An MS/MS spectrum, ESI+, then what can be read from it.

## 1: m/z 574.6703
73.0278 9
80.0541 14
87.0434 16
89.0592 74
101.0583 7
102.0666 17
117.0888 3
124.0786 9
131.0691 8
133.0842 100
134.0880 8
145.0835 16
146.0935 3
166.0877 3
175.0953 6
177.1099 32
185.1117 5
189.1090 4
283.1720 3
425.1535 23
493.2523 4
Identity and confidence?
Small ions: 89.0592 C4H9O2+, 87.0434 C4H7O2+, 73.0278 C3H5O2+. tR 4.5 min.

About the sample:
Source given for the study: Marine Sediment
Acquired on: impact
Sample: extract: 50% methanol; method: C18 RP-UHPLC, positive mode, Bruker maXis Impact; material: marine reef sediment
Project: SEED Sediment Samples Dec 2018
Accession: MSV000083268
